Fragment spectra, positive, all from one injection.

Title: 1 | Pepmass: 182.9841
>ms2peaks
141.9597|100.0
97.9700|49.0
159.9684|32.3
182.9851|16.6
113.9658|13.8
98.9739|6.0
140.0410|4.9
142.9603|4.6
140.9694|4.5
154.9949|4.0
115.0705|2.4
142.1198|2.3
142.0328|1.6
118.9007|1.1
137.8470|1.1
Reads as inorganic or metal-containing ion. RT = 1.3 min

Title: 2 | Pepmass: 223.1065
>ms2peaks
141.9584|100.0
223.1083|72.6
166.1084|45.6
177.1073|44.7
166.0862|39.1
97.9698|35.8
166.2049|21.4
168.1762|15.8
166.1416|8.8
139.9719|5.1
Best ion formula, uncertain: C11H15N2O3+. A better scan would help confirm this. RT = 1.3 min

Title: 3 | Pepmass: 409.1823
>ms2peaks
188.0711|100.0 [C11H10NO2+]
205.0958|89.6 [C11H13N2O2+]
206.1433|30.1
181.0726|11.9 [C7H9N4O2+]
363.2944|10.9
284.2022|10.4
163.0701|10.0 [C5H11N2O4+]
187.1013|9.9
206.1112|9.4 [C7H16N3O4+]
207.1354|9.0
189.0753|8.6
295.1881|8.4 [C18H23N4+]
188.1270|8.1 [C9H18NO3+]
318.9030|7.0
Best ion formula, uncertain: C22H25N4O4+. RT = 1.3 min

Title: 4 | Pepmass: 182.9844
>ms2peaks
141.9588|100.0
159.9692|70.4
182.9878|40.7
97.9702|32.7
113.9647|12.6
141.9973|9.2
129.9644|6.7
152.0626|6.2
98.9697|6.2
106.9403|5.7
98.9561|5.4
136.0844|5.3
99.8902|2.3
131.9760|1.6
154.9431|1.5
Reads as inorganic or metal-containing ion. RT = 1.4 min

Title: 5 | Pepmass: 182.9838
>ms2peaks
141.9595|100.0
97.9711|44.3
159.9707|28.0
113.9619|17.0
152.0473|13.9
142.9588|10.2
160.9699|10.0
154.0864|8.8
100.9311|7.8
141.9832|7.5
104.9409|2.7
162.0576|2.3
Reads as inorganic or metal-containing ion. RT = 1.4 min

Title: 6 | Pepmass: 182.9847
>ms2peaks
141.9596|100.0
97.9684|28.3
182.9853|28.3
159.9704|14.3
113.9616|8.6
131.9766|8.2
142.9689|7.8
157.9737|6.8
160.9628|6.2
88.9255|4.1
Reads as inorganic or metal-containing ion. RT = 1.5 min

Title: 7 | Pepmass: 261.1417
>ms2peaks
261.1422|100.0 [precursor]
132.1036|32.9 [C6H14NO2+]
252.0519|7.4
189.1188|6.8
84.0458|6.4 [C4H6NO+]
215.1442|5.2
152.0519|4.2
88.1260|1.5
Likely formula C11H20N2O5 ([M+H]+, ion C11H21N2O5+). A better scan would help confirm this. RT = 1.6 min.
Candidates for C11H20N2O5 [M+H]+, with the chance of each: gamma-Glutamylleucine, CC(C)CC(NC(=O)CCC(N)C(=O)O)C(=O)O (0.29); gamma-Glu-Ile, CCC(C)C(NC(=O)CCC(N)C(=O)O)C(=O)O (0.19); 2-[[(4S)-4-amino-4-carboxybutanoyl]amino]hexanoic acid, CCCCC(NC(=O)CCC(N)C(=O)O)C(=O)O (0.04); other (0.48)

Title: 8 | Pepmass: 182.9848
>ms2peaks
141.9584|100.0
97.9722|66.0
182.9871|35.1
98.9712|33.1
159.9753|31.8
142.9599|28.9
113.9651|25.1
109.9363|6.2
Reads as inorganic or metal-containing ion. RT = 1.6 min

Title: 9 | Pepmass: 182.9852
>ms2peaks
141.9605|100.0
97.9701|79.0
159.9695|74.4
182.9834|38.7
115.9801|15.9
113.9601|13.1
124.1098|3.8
Reads as inorganic or metal-containing ion. RT = 1.7 min

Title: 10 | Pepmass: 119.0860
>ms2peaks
91.0540|100.0 [C7H7+]
119.0866|51.6 [precursor]
102.0209|15.7
Composition C9H11+; not identified further. A better scan would help confirm this. RT = 1.7 min

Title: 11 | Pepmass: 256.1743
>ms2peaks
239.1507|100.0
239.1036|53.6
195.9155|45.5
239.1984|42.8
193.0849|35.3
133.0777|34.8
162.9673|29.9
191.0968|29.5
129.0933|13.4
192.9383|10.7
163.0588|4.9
Best ion formula, uncertain: C10H26NO6+. A better scan would help confirm this. Some main peaks are unassigned, so the spectrum may be mixed. RT = 1.7 min

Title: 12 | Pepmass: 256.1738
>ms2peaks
239.1495|100.0 [C10H23O6+]
133.0883|20.8
256.1750|17.3 [precursor]
103.0732|16.2
151.0955|14.7 [C6H15O4+]
95.0848|13.4 [C7H11+]
237.2199|10.8
236.9320|10.4
103.0017|3.3
Composition C10H26NO6+; not identified further. A better scan would help confirm this. RT = 1.8 min

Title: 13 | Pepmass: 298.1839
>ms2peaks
253.1273|100.0 [C10H21O7+]
298.1873|61.0 [precursor]
283.1749|18.4
254.1311|15.3
235.0185|7.8
224.1181|7.6
234.8296|6.8
167.1454|6.5
235.1205|6.2
296.2085|6.1
195.1158|5.6
133.0846|5.4 [C6H13O3+]
166.0788|4.9
279.1421|4.9
281.1767|4.9
186.1115|3.0
151.0977|3.0
242.9581|2.8
89.0570|2.4
163.0931|2.3
130.9326|1.6
Best ion formula, uncertain: C12H28NO7+. The call may need more than this one scan. RT = 1.9 min.
Candidates for C12H24O7 [M+NH4]+, with the chance of each: CCOC(=O)COCCOCCOCCOCCO (0.12); other (0.88)

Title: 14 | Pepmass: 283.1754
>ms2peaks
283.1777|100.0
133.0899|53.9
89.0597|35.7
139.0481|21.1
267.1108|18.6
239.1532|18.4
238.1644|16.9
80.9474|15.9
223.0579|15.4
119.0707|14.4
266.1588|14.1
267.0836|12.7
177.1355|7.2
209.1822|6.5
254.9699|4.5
Likely formula C12H26O7 ([M+H]+, ion C12H27O7+). Some main peaks are unassigned, so the spectrum may be mixed. RT = 1.9 min

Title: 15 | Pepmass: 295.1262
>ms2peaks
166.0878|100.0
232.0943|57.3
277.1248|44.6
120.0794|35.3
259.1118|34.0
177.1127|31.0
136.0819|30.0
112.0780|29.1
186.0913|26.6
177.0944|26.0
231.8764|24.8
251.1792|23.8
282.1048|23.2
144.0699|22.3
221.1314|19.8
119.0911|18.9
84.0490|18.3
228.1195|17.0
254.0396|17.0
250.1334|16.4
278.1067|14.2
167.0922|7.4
Tentatively Glutamylphenylalanine, NC(CCC(=O)NC(Cc1ccccc1)C(=O)O)C(=O)O (C14H18N2O5, [M+H]+). RT = 1.9 min

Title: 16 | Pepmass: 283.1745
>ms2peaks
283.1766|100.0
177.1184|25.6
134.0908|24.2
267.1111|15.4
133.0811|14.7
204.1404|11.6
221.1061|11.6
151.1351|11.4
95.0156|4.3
Composition C12H27O7+; not identified further. A better scan would help confirm this. Some main peaks are unassigned, so the spectrum may be mixed. RT = 1.9 min

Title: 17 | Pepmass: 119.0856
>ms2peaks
91.0558|100.0 [C7H7+]
119.0866|57.9 [precursor]
92.0603|5.1
Best ion formula, uncertain: C9H11+. RT = 2.0 min

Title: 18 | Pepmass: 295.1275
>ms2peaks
295.1311|100.0 [precursor]
166.0868|94.2 [C9H12NO2+]
136.0750|58.0 [C8H10NO+]
167.0929|39.6
120.0833|32.2
149.0603|27.2 [C9H9O2+]
278.1083|21.9
147.0650|19.7 [C6H11O4+]
277.2433|17.0
149.1321|15.8 [C11H17+]
89.0597|15.2 [C4H9O2+]
130.0499|15.2 [C5H8NO3+]
191.0952|15.0
160.0884|14.6
186.0937|14.1
280.1667|13.9
131.0424|13.7
249.1642|13.5
207.1073|12.7
228.1180|11.3
253.1583|11.1
225.0757|9.8 [C11H13O5+]
249.7906|8.2
119.0844|5.7 [C9H11+]
187.0062|5.3
89.9541|3.7
Tentatively Glutamylphenylalanine, NC(CCC(=O)NC(Cc1ccccc1)C(=O)O)C(=O)O (C14H18N2O5, [M+H]+). RT = 2.0 min.
Candidates for C14H18N2O5 [M+H]+, with the chance of each: Glutamylphenylalanine, NC(CCC(=O)NC(Cc1ccccc1)C(=O)O)C(=O)O (0.58); other (0.42)

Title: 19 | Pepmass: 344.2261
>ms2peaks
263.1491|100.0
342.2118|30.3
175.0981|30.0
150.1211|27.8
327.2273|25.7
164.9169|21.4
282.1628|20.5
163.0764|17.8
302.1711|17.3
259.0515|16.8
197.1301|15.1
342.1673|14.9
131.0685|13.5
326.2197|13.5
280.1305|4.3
Formula candidates: C18H34NO3S+ 0.16. RT = 2.0 min

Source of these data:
Species: Homo sapiens
Instrument: maXis
Preparation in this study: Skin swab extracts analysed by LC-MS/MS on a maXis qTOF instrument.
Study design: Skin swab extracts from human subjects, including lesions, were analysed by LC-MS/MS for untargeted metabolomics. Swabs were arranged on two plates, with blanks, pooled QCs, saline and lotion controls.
Run details: material: skin swab extract
Study: skin swabs
MassIVE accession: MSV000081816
